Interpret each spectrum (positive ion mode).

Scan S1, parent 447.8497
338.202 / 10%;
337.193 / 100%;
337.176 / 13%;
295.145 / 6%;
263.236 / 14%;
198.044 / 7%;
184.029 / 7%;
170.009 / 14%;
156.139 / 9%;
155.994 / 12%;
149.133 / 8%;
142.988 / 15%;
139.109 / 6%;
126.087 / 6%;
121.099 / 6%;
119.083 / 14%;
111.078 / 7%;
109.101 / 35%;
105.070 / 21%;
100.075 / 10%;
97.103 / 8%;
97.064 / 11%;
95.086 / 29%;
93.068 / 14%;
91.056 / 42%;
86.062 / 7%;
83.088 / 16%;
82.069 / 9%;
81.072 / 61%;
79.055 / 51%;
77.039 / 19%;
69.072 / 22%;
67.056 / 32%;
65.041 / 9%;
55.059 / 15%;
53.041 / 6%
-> Low-mass fragments fit 170.009 C6H4NO5+, 149.133 C11H17+, 105.070 C8H9+, 97.103 C7H13+, 95.086 C7H11+, 79.055 C6H7+, 77.039 C6H5+, 67.056 C5H7+. No confident formula. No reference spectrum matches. Elutes at 8.3 min.

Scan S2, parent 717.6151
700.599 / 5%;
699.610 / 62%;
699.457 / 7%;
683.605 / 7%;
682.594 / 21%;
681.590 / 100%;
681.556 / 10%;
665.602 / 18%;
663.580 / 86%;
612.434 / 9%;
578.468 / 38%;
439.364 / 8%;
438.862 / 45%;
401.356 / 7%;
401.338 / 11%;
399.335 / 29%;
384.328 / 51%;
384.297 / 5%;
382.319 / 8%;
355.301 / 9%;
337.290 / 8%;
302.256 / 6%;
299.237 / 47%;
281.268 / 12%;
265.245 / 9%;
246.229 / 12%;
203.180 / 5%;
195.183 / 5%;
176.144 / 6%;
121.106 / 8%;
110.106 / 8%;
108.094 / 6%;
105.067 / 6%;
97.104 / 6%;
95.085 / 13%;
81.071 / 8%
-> Best ion formula, uncertain: C44H81N2O5+. Confidence 0.58. Elutes at 8.3 min.
Peak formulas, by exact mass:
- 81.071 C6H9+
- 95.085 C7H11+
- 105.067 C3H9N2O2+
- 176.144 C12H18N+
- 203.180 C15H23+
- 299.237 C21H31O+
- 337.290 C25H37+
- 355.301 C25H39O+
- 384.328 C26H42NO+
- 401.338 C22H45N2O4+
- 401.356 C26H45N2O+
- 663.580 C44H75N2O2+ (3 H2O lost)
- 681.590 C44H77N2O3+ (2 H2O lost)
- 699.610 C44H79N2O4+ (H2O lost)

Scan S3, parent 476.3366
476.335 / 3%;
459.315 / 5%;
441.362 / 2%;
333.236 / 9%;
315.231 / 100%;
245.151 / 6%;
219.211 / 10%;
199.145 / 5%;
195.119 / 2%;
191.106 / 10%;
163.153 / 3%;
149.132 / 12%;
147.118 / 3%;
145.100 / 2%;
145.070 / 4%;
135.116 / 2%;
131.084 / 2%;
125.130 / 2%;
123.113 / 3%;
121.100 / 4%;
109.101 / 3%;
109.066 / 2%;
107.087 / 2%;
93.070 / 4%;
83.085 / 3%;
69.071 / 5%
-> Tentatively Chaxine B, CC(C)C(C)C=CC(C)C1CCC2C(=CC(=O)OC3(C)CCC(O)CC3=O)C(=O)CCC21C or a related isomer (C28H42O5, [M+NH4]+). Confidence 0.51. Elutes at 8.3 min.
Peak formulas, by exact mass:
- 69.071 C5H9+
- 149.132 C11H17+
- 191.106 C12H15O2+
- 219.211 C16H27+
- 315.231 C21H31O2+
- 459.315 C28H43O5+ (NH3 lost)
- 476.335 C28H46NO5+ (precursor)
Chance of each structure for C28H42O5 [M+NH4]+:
- Chaxine B, CC(C)C(C)C=CC(C)C1CCC2C(=CC(=O)OC3(C)CCC(O)CC3=O)C(=O)CCC21C (0.41)
- CC(C)C(C)C=CC(C)C1CCC2C(=CC(=O)OC3CCC(C)(O)C(=O)C3)C(=O)CCC21C (0.06)
- other (0.53)

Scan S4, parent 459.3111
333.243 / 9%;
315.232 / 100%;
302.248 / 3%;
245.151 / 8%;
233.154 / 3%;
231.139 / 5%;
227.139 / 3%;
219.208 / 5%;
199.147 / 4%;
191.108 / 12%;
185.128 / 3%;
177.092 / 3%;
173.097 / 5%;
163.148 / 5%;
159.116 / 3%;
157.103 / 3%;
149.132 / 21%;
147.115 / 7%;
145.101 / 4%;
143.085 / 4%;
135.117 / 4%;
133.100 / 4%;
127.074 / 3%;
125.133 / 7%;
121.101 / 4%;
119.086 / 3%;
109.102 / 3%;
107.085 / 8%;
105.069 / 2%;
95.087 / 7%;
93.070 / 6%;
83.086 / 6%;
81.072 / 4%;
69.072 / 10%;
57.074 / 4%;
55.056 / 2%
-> Tentatively Chaxine B, CC(C)C(C)C=CC(C)C1CCC2C(=CC(=O)OC3(C)CCC(O)CC3=O)C(=O)CCC21C or a related isomer (C28H42O5, [M+H]+). Confidence 0.50. Elutes at 8.3 min.
Peak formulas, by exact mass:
- 83.086 C6H11+
- 93.070 C7H9+
- 95.087 C7H11+
- 107.085 C8H11+
- 121.101 C9H13+
- 125.133 C9H17+
- 149.132 C11H17+
- 163.148 C12H19+
- 173.097 C12H13O+
- 191.108 C12H15O2+
- 199.147 C15H19+
- 231.139 C15H19O2+
- 315.232 C21H31O2+
- 333.243 C21H33O3+
Chance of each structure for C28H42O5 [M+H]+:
- Chaxine B, CC(C)C(C)C=CC(C)C1CCC2C(=CC(=O)OC3(C)CCC(O)CC3=O)C(=O)CCC21C (0.41)
- CC(C)C(C)C=CC(C)C1CCC2C(=CC(=O)OC3CCC(C)(O)C(=O)C3)C(=O)CCC21C (0.16)
- other (0.43)

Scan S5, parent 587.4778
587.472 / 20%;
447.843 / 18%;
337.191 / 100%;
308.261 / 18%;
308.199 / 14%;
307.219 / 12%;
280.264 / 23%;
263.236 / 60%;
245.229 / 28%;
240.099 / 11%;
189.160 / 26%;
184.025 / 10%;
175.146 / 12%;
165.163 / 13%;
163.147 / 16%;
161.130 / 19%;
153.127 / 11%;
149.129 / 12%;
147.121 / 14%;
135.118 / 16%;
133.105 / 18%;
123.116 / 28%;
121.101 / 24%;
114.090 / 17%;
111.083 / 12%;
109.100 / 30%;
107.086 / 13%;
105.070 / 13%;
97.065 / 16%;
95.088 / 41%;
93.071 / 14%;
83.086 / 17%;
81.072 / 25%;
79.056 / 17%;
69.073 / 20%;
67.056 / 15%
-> Low-mass fragments fit 135.118 C10H15+, 121.101 C9H13+, 107.086 C8H11+, 93.071 C7H9+, 83.086 C6H11+, 67.056 C5H7+. No confident formula. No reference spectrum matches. Elutes at 8.3 min.

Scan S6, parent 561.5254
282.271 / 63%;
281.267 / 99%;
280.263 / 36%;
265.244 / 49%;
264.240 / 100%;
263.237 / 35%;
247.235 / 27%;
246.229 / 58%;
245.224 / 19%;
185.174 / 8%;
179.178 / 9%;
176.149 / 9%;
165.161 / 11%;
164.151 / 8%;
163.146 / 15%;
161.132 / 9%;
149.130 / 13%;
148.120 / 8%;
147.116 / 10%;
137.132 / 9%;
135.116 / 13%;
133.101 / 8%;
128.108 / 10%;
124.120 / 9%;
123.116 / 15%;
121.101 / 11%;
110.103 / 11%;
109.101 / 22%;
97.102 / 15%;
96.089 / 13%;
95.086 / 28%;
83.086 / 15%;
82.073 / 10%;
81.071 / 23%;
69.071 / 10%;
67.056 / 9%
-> Best ion formula, uncertain: C36H67N2O2+. The selected precursor is its M+2 isotope peak. Elutes at 8.3 min.

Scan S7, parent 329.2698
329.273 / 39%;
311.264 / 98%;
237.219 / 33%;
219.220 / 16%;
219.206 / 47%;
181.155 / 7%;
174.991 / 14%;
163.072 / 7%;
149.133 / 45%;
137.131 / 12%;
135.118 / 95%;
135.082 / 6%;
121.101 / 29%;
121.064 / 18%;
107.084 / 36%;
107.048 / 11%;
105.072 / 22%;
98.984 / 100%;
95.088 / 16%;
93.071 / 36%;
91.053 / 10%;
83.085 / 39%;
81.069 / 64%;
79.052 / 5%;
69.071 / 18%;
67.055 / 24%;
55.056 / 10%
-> The ion is C19H37O4+. This scan alone may not settle the call. Confidence 0.97. Elutes at 8.3 min.
Peak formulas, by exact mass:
- 67.055 C5H7+
- 69.071 C5H9+
- 81.069 C6H9+
- 83.085 C6H11+
- 93.071 C7H9+
- 107.048 C7H7O+
- 121.064 C8H9O+
- 121.101 C9H13+
- 135.118 C10H15+
- 137.131 C10H17+
- 149.133 C11H17+
- 237.219 C16H29O+ (C3H8O3 lost)
- 329.273 C19H37O4+ (precursor)

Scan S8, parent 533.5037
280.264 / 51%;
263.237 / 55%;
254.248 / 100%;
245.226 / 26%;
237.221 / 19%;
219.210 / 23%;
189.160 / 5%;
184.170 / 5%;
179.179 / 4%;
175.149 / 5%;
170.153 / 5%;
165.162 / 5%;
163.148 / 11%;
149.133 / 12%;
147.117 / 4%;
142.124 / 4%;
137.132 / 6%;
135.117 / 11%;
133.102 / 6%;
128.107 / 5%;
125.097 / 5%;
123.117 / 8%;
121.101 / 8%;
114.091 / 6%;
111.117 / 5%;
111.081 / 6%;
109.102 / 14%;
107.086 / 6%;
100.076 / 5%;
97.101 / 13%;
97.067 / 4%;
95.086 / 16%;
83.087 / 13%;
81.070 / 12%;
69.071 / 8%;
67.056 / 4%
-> Ranked ion formulas (unconfirmed): C34H65N2O2+ (100% of fragment height). Assuming C34H65N2O2+: main product ions: 280.264 C18H34NO+, 263.237 C18H31O+, 254.248 C16H32NO+, 245.226 C18H29+, 237.221 C16H29O+, 219.210 C16H27+, 189.160 C9H21N2O2+, 184.170 C11H22NO+, 175.149 C13H19+, 170.153 C10H20NO+, 163.148 C12H19+, 149.133 C11H17+, 147.117 C11H15+, 142.124 C8H16NO+, 137.132 C10H17+, 135.117 C10H15+, 133.102 C10H13+, 128.107 C7H14NO+, 125.097 C8H13O+, 123.117 C9H15+, 121.101 C9H13+, 114.091 C6H12NO+, 111.117 C8H15+, 111.081 C7H11O+, 109.102 C8H13+, 107.086 C8H11+, 100.076 C5H10NO+, 97.101 C7H13+, 95.086 C7H11+, 83.087 C6H11+, 81.070 C6H9+, 69.071 C5H9+, 67.056 C5H7+. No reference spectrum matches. Elutes at 8.3 min.

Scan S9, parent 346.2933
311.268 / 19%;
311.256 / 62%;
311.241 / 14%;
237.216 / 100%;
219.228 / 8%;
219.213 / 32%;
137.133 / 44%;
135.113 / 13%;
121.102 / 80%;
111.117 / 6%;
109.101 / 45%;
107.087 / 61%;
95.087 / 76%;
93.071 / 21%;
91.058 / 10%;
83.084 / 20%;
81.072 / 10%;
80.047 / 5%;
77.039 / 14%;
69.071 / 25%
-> Likely formula C19H36O4 ([M+NH4]+, ion C19H40NO4+). Confidence 0.82. Elutes at 8.2 min.
Peak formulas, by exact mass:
- 69.071 C5H9+
- 77.039 C6H5+
- 93.071 C7H9+
- 95.087 C7H11+
- 107.087 C8H11+
- 109.101 C8H13+
- 111.117 C8H15+
- 121.102 C9H13+
- 137.133 C10H17+
- 219.213 C16H27+
- 311.256 C19H35O3+ (H2O + NH3 lost)

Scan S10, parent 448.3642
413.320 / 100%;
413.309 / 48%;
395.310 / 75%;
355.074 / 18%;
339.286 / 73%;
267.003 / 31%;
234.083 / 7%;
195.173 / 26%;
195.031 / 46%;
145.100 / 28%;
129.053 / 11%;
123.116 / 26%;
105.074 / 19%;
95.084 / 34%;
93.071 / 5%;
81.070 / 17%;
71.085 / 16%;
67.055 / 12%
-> Best ion formula, uncertain: C24H50NO6+. Elutes at 8.2 min.

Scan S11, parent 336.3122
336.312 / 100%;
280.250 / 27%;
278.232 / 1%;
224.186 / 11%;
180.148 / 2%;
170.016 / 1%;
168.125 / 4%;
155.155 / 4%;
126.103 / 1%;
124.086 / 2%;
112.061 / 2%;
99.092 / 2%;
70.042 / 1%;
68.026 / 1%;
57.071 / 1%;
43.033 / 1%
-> [M+H]+ of C19H37N5; best candidate, uncertain: 2-N,2-N,4-N,4-N-tetrabutyl-1,3,5-triazine-2,4-diamine, CCCCN(CCCC)c1ncnc(N(CCCC)CCCC)n1. Confidence 0.59. Elutes at 8.3 min.
Peak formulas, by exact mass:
- 99.092 C5H11N2+
- 124.086 C6H10N3+
- 126.103 C6H12N3+
- 155.155 C9H19N2+
- 168.125 C7H14N5+
- 224.186 C11H22N5+
- 280.250 C15H30N5+ (C4H8 lost)
- 336.312 C19H38N5+ (precursor)
Chance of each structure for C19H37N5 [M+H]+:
- 2-N,2-N,4-N,4-N-tetrabutyl-1,3,5-triazine-2,4-diamine, CCCCN(CCCC)c1ncnc(N(CCCC)CCCC)n1 (0.59)
- CC(C)CN(CC(C)C)c1ncnc(N(CC(C)C)CC(C)C)n1 (in silico) (0.03)
- other (0.38)

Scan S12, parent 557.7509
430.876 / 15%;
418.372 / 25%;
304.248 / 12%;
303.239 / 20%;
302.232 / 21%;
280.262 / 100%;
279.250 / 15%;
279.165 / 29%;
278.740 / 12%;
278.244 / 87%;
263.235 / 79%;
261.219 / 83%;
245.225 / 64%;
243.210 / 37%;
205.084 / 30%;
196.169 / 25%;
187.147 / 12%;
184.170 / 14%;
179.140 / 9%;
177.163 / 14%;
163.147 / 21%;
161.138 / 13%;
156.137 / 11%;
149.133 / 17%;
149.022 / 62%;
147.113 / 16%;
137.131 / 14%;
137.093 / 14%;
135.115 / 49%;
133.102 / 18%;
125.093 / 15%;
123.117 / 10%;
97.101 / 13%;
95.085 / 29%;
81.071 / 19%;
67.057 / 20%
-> Low-mass fragments fit 149.133 C11H17+, 97.101 C7H13+, 81.071 C6H9+. No confident formula. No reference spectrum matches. Elutes at 8.3 min.

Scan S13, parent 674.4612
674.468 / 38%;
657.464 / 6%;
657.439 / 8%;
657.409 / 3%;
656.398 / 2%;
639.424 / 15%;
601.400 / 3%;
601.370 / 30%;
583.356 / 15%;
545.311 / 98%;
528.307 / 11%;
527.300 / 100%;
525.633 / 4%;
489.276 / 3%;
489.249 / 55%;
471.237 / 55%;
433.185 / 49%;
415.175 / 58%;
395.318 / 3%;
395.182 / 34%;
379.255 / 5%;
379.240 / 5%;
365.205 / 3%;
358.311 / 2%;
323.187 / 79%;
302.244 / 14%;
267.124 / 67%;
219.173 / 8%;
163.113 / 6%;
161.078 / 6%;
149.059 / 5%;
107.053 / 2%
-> The ion is C39H64NO8+. Class: Benzene and substituted derivatives. Confidence 0.94. Elutes at 8.3 min.
Peak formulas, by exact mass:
- 149.059 C9H9O2+
- 163.113 C11H15O+
- 219.173 C15H23O+
- 267.124 C14H19O5+
- 323.187 C18H27O5+
- 433.185 C23H29O8+
- 489.249 C27H37O8+
- 545.311 C31H45O8+
- 601.370 C35H53O8+ (C4H11N lost)
- 639.424 C39H59O7+ (H2O + NH3 lost)
- 657.439 C39H61O8+ (NH3 lost)
- 674.468 C39H64NO8+ (precursor)

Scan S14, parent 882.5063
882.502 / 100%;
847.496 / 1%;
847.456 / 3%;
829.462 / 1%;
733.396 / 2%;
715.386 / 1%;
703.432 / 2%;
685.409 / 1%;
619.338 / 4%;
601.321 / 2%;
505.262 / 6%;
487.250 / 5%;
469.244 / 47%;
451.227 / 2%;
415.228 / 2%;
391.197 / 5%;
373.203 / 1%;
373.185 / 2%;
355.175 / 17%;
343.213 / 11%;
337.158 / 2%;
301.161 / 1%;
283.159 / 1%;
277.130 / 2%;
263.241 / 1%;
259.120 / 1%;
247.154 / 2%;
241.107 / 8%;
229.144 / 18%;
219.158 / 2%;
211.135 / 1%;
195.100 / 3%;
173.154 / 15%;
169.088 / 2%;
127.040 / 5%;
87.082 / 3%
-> Best ion formula, uncertain: C42H76NO18+. Confidence 0.67. Elutes at 8.3 min.
Peak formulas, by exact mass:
- 87.082 C5H11O+
- 127.040 C6H7O3+
- 173.154 C10H21O2+
- 195.100 C11H15O3+
- 219.158 C11H23O4+
- 229.144 C12H21O4+
- 241.107 C12H17O5+
- 247.154 C12H23O5+
- 343.213 C18H31O6+
- 355.175 C18H27O7+
- 373.185 C18H29O8+
- 391.197 C18H31O9+
- 469.244 C24H37O9+
- 487.250 C24H39O10+
- 505.262 C24H41O11+
- 619.338 C30H51O13+
- 703.432 C36H63O13+
- 733.396 C36H61O15+
- 882.502 C42H76NO18+ (precursor)

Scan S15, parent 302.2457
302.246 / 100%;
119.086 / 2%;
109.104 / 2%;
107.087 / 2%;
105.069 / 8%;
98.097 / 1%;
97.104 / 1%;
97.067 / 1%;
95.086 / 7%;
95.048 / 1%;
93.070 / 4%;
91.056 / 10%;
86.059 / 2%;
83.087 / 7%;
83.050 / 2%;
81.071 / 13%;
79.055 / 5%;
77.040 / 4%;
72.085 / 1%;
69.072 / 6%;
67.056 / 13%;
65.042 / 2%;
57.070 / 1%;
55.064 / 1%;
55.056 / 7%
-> Tentatively the lipid FA 18:2 amide (C18H33NO, [M+Na]+). This ion alone may not settle the call. Confidence 0.62. Elutes at 8.3 min.
Peak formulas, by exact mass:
- 57.070 C4H9+
- 67.056 C5H7+
- 77.040 C6H5+
- 79.055 C6H7+
- 81.071 C6H9+
- 83.050 C5H7O+
- 83.087 C6H11+
- 86.059 C4H8NO+
- 93.070 C7H9+
- 95.086 C7H11+
- 98.097 C6H12N+
- 107.087 C8H11+
- 119.086 C9H11+
- 302.246 C18H33NNaO+ (precursor)

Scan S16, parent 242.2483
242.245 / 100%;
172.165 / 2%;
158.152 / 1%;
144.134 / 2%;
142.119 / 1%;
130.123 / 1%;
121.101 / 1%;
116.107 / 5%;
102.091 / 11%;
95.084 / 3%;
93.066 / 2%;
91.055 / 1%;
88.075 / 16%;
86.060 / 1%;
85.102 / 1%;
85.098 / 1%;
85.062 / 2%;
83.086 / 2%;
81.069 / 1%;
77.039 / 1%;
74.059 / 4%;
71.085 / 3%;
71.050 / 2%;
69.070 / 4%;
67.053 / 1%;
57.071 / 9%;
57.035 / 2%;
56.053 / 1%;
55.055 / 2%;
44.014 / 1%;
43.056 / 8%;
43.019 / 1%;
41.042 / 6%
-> Ranked ion formulas (unconfirmed): C15H32NO+ (70% of fragment height). The first would be C15H31NO as [M+H]+. Assuming C15H32NO+: fragment formulas: 130.123 C7H16NO+, 121.101 C9H13+, 116.107 C6H14NO+, 102.091 C5H12NO+, 95.084 C7H11+, 88.075 C4H10NO+, 86.060 C4H8NO+, 83.086 C6H11+, 81.069 C6H9+, 74.059 C3H8NO+, 71.085 C5H11+, 71.050 C4H7O+, 69.070 C5H9+, 57.071 C4H9+, 57.035 C3H5O+, 55.055 C4H7+, 44.014 CH2NO+. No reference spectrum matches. Elutes at 8.4 min.

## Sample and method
Source given for the study: unidentified soil organisms
Instrument: TripleTOF 5600
This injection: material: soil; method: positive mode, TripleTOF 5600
Data set: Nitrogen deposition soil samples
